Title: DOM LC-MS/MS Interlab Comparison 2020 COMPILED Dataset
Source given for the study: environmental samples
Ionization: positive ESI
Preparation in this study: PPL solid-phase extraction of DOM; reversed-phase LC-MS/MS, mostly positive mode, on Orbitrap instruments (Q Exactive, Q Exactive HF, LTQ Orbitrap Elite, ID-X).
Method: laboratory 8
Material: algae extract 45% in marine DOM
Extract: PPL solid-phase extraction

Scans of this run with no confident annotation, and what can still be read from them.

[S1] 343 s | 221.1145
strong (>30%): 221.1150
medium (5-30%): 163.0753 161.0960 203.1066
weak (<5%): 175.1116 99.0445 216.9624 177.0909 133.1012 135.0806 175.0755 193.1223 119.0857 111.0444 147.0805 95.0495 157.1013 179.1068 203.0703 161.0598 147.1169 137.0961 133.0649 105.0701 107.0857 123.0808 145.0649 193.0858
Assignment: Likely formula C11H18O3 ([M+Na]+, ion C11H18NaO3+).

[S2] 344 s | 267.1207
strong (>30%): 267.1209 [precursor]
medium (5-30%): 249.1120 207.1016 [C12H15O3+ (loss of H5NaO2)] 221.1171 249.1485 161.0961 [C11H13O+] 189.0909 [C12H13O2+ (loss of H7NaO3)] 203.1064 109.0651 [C7H9O+] 231.1376 235.0961 193.0857 [C11H13O3+ (loss of CH7NaO2)] 193.1222 [C12H17O2+ (loss of H3NaO3)] 209.1171 [C12H17O3+ (loss of H3NaO2)] 147.0804 [C10H11O+] 133.1011 [C10H13+] 175.1116 [C12H15O+ (loss of H5NaO4)] 119.0857 [C9H11+] 123.0807 [C8H11O+] 107.0858 [C8H11+] 203.1432 135.0807 [C9H11O+] 179.1070 [C11H15O2+ (loss of CH5NaO3)] 189.1269 165.0907 [C10H13O2+] 151.0753 [C9H11O2+] 207.1381 145.1013 [C11H13+]
Assignment: Composition C12H20NaO5+; not identified further. This ion alone may not settle the call.

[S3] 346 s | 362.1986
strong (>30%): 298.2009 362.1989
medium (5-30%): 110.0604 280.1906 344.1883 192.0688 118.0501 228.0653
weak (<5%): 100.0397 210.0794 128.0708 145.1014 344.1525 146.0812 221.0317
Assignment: Ranked ion formulas (unconfirmed): C17H32NO5S+ (score 0.86, explains 85%). The first would be C17H31NO5S as [M+H]+. If C17H32NO5S+: main product ions: 344.1883 C17H30NO4S+, 298.2009 C16H28NO4+, 280.1906 C16H26NO3+, 192.0688 C7H14NO3S+, 118.0501 C4H8NO3+, 110.0604 C6H8NO+, 100.0397 C4H6NO2+. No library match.

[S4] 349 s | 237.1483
strong (>30%): 237.1484 [precursor] 219.1380 [C14H19O2+ (loss of H2O)]
medium (5-30%): 191.1067 [C12H15O2+ (loss of C2H6O)] 219.1017 177.0910 [C11H13O2+ (loss of C3H8O)] 159.1168 [C12H15+ (loss of C2H6O3)] 149.0961 [C10H13O+ (loss of C4H8O2)] 195.1016 [C11H15O3+ (loss of C3H6)] 161.0963 [C11H13O+ (loss of C3H8O2)] 177.1273 [C12H17O+ (loss of C2H4O2)] 123.0806 [C8H11O+] 179.1066 [C11H15O2+ (loss of C3H6O)] 163.0754 [C10H11O2+ (loss of C4H10O)] 173.1325 [C13H17+ (loss of CH2O2 + H2O)] 135.0805 [C9H11O+] 119.0858 [C9H11+] 219.9865 181.0862 [C10H13O3+ (loss of C4H8)] 201.1273 [C14H17O+ (loss of 2 H2O)] 95.0497 [C6H7O+] 107.0860 [C8H11+] 121.1014 [C9H13+] 163.1115 [C11H15O+ (loss of C3H6O2)] 93.0704 [C7H9+] 191.1428 [C13H19O+ (loss of CH2O2)] 109.0651 [C7H9O+] 121.0651 [C8H9O+] 133.1013 [C10H13+]
Assignment: Likely formula C14H20O3 ([M+H]+, ion C14H21O3+).

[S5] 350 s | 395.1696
strong (>30%): 395.1692 [precursor] 377.1591 [C20H25O7+ (loss of H2O)] 331.1538 [C19H23O5+ (loss of CH2O2 + H2O)] 220.0468 359.1490 [C20H23O6+ (loss of 2 H2O)] 349.1643 [C19H25O6+ (loss of CH2O2)] 313.1432 [C19H21O4+ (loss of CH6O4)] 317.1372 377.1218 349.1277 [C18H21O7+ (loss of C2H6O)] 335.1479 271.1325 [C17H19O3+] 285.1482 [C18H21O3+] 299.1275 [C18H19O4+ (loss of C2H8O4)] 303.1581 303.1222 [C17H19O5+ (loss of C3H8O3)] 201.1123 [C10H17O4+]
medium (5-30%): 289.1437 [C17H21O4+] 331.1171 [C18H19O6+ (loss of C2H8O2)] 215.1068 [C14H15O2+] 317.1023 [C17H17O6+ (loss of C3H10O2)] 187.1117 [C13H15O+] 257.1173 [C16H17O3+] 189.0912 [C12H13O2+] 161.0962 [C11H13O+] 285.1124 [C17H17O4+] 135.0806 [C9H11O+] 243.1382 [C16H19O2+]
Assignment: Likely formula C20H26O8 ([M+H]+, ion C20H27O8+).
Chance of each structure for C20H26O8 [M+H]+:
  Glaucarubolone, CC1=CC(=O)C(O)C2(C)C1CC1OC(=O)C(O)C3C(C)C(O)C4(O)OCC13C42 4%
  CC1COC2C(O)C34C5CC(C(C)(C)C)C36CC(=O)OC6OC4(C(=O)O5)C12O 4%
  CC1C(=O)OC(CC23C4CC(C(C)(C)C)C25CC(=O)OC5OC3C(=O)O4)C1O 3%
  none of these 89%

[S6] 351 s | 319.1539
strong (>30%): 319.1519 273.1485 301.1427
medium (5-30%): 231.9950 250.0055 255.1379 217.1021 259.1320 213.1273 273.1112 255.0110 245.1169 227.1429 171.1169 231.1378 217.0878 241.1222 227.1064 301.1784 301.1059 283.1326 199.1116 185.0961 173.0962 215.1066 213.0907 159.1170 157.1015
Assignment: Precursor loses 2 H2O to 283.1326, CH2O2 to 273.1485, CH2O2 + H2O to 255.1379, C6H10O4 to 173.0962. By mass alone: 171.1169 C13H15+, 159.1170 C12H15+, 157.1015 C12H13+. No formula scored well. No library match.

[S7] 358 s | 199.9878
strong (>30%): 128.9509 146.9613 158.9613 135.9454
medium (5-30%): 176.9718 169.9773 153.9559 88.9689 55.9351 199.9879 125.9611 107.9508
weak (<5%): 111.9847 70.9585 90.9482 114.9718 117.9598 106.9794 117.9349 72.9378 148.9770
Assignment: Reads as inorganic or metal-containing ion.

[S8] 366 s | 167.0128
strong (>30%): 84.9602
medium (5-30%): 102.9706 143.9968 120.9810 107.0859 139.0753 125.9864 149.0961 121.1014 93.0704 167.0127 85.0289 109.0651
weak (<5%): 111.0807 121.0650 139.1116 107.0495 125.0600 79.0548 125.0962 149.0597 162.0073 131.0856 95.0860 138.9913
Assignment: Reads as inorganic or metal-containing ion.

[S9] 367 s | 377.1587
strong (>30%): 377.1585 [precursor] 215.1825 359.1481 [C20H23O6+ (loss of H2O)]
medium (5-30%): 331.1537 [C19H23O5+ (loss of CH2O2)] 313.1429 [C19H21O4+ (loss of CH2O2 + H2O)] 359.1851 341.1386 [C20H21O5+ (loss of 2 H2O)] 271.1326 [C17H19O3+] 285.1480 [C18H21O3+ (loss of C2H4O4)] 317.1382 [C18H21O5+ (loss of C2H4O2)] 253.1225 [C17H17O2+] 211.1115 [C15H15O+] 341.1745 299.1270 289.1433 [C17H21O4+ (loss of C3H4O3)] 257.1170 [C16H17O3+] 331.1891 171.1170 [C13H15+] 295.1330 [C19H19O3+ (loss of CH6O4)] 267.1382 [C18H19O2+] 215.1068 [C14H15O2+] 243.1379 [C16H19O2+] 109.0652 [C7H9O+] 331.1174 [C18H19O6+ (loss of C2H6O)] 225.1272 [C16H17O+] 229.1226 [C15H17O2+] 269.1534 [C18H21O2+] 213.1277 [C15H17O+]
Assignment: Composition C20H25O7+; not identified further.

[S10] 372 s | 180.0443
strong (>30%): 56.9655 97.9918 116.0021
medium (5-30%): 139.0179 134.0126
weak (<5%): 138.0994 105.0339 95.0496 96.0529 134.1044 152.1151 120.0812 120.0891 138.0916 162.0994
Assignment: Reads as calcium adduct ion (CaC6H10N3O+).

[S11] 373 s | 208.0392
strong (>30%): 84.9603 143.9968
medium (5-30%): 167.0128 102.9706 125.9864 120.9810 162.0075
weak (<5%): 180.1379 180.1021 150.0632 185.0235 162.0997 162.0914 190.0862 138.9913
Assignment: Reads as calcium adduct ion (CaC7H10N3O2+). A better scan would help confirm this.

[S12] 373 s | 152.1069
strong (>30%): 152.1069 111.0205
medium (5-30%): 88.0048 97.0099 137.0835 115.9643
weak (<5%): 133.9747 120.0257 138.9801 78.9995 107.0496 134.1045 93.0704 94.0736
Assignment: Best ion formula, uncertain: C9H14NO+. Much of the strong signal is not assigned to this ion.

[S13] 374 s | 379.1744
strong (>30%): 379.1739 [precursor] 361.1637 315.1588 [C19H23O4+ (loss of CH2O2 + H2O)]
medium (5-30%): 333.1686 343.1541 [C20H23O5+ (loss of 2 H2O)] 361.1271 301.1438 [C18H21O4+ (loss of C2H6O3)] 333.1329 [C18H21O6+ (loss of C2H6O)] 219.2183 297.1487 [C19H21O3+ (loss of CH6O4)] 319.1531 287.1277 [C17H19O4+ (loss of C3H8O3)] 273.1489 [C17H21O3+] 255.1375 [C17H19O2+] 283.1324 [C18H19O3+ (loss of C2H8O4)] 287.1644 [C18H23O3+ (loss of C2H4O4)] 347.1470 227.1060 315.1228 [C18H19O5+ (loss of C2H8O2)] 245.1173 [C15H17O3+] 343.1177 213.1277 [C15H17O+] 189.0913 [C12H13O2+] 215.1068 [C14H15O2+] 269.1542 [C18H21O2+] 145.1014 [C11H13+] 319.1171 [C17H19O6+ (loss of C3H8O)] 269.1175 [C17H17O3+]
Assignment: Likely formula C20H26O7 ([M+H]+, ion C20H27O7+).

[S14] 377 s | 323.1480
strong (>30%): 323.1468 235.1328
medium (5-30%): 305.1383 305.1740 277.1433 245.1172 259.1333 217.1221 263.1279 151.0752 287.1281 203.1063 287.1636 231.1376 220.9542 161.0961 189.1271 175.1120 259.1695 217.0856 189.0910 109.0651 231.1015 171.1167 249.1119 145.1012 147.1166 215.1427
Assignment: Precursor loses H2O to 305.1383, CH2O2 to 277.1433, C2H4O2 to 263.1279, CH2O2 + H2O to 259.1333. By mass alone: 171.1167 C13H15+, 147.1166 C11H15+, 145.1012 C11H13+, 109.0651 C7H9O+. No formula scored well. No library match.

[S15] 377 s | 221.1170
strong (>30%): 180.0963 221.1172 [precursor] 161.0961 [C11H13O+ (loss of C2H4O2)] 203.1066 [C13H15O2+ (loss of H2O)]
medium (5-30%): 165.0547 [C9H9O3+ (loss of C4H8)] 179.1067 [C11H15O2+ (loss of C2H2O)] 97.1016 [C7H13+] 85.0290 [C4H5O2+] 83.0861 [C6H11+] 125.0962 [C8H13O+ (loss of C5H4O2)] 175.1118 [C12H15O+ (loss of CH2O2)] 137.0961 [C9H13O+ (loss of C4H4O2)] 83.0497 [C5H7O+] 133.1013 [C10H13+ (loss of C3H4O3)] 163.0754 [C10H11O2+ (loss of C3H6O)]
weak (<5%): 193.1224 [C12H17O2+ (loss of CO)] 107.0858 [C8H11+] 142.1226 55.0550 137.0597 203.1425 157.1011 147.0806 119.0858 147.1169 185.0962 161.0600 109.0651
Assignment: Composition C13H17O3+; not identified further.
Chance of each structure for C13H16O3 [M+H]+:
  CC(=O)C=CC12OC1(C)C=CC(=O)C2(C)C 10%
  none of these 90%

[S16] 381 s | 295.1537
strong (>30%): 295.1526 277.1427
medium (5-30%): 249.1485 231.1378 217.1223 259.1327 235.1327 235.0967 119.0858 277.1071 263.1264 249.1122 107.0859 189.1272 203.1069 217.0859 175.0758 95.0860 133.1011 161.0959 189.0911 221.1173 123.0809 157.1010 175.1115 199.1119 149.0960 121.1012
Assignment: Precursor loses H2O to 277.1427, 2 H2O to 259.1327, CH2O2 to 249.1485, CH2O2 + H2O to 231.1378. By mass alone: 157.1010 C12H13+, 133.1011 C10H13+, 123.0809 C8H11O+, 121.1012 C9H13+, 119.0858 C9H11+, 107.0859 C8H11+, 95.0860 C7H11+. No formula scored well. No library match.

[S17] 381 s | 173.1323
strong (>30%): 173.1324 [precursor]
medium (5-30%): 150.0141 131.0856 [C10H11+ (loss of C3H6)] 145.1011 [C11H13+ (loss of C2H4)] 95.0860 [C7H11+ (loss of C6H6)] 158.1089 [C12H14+•] 122.0194 74.0971
weak (<5%): 117.1025 132.0037 148.9769 119.0856 [C9H11+ (loss of C4H6)] 117.0700 [C9H9+ (loss of C4H8)] 145.0352 105.0702 [C8H9+ (loss of C5H8)] 109.1014 [C8H13+ (loss of C5H4)] 149.9800 100.0760 67.0549 [C5H7+] 145.0649 81.0704 [C6H9+ (loss of C7H8)] 113.0962 99.0036 143.0854 [C11H11+ (loss of C2H6)] 123.0806 144.0933 171.1166 130.9666
Assignment: Composition C13H17+; not identified further.
Chance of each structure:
  4,6,7-trimethyl-1,2,3,4-tetrahydronaphthalen-1-ol, Cc1cc2c(cc1C)C(O)CCC2C as [M+H-H2O]+ 9%
  2,2,4,7-tetramethyl-1,3-dihydroinden-1-ol, Cc1ccc(C)c2c1CC(C)(C)C2O as [M+H-H2O]+ 4%
  1,1,6-Trimethyl-1,2-dihydronaphthalene, Cc1ccc2c(c1)C=CCC2(C)C as [M+H]+ 3%
  none of these 84%

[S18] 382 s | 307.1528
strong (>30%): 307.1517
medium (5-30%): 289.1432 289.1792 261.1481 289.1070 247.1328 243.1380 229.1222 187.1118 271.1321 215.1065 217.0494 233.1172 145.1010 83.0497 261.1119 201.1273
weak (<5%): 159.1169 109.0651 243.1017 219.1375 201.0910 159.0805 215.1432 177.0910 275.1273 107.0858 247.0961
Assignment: Precursor loses H2O to 289.1432, CH2O2 to 261.1481, C2H4O2 to 247.1328, CH2O2 + H2O to 243.1380. By mass alone: 159.1169 C12H15+, 145.1010 C11H13+, 109.0651 C7H9O+, 107.0858 C8H11+, 83.0497 C5H7O+. No formula scored well. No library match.

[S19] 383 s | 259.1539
strong (>30%): 163.1118 [C11H15O+ (loss of C2H8O4)] 195.1380 [C12H19O2+ (loss of CH2O2 + H2O)] 209.1171 [C12H17O3+ (loss of CH6O2)] 125.0598 [C7H9O2+] 111.0443 [C6H7O2+] 145.1013 [C11H13+] 181.1223 [C11H17O2+ (loss of C2H6O3)] 213.1274
medium (5-30%): 85.0653 [C5H9O+] 191.1065 [C12H15O2+ (loss of CH8O3)] 135.1169 [C10H15+] 125.0962 [C8H13O+] 185.1325 241.1221 171.1165 121.1012 [C9H13+] 231.1384 213.0907 199.1117 81.0705 [C6H9+] 217.1223 157.1012 [C12H13+] 185.0957 107.0855 [C8H11+] 231.1006 97.1014 [C7H13+] 227.1272 95.0858 [C7H11+]
Assignment: Likely formula C13H22O5 ([M+H]+, ion C13H23O5+).
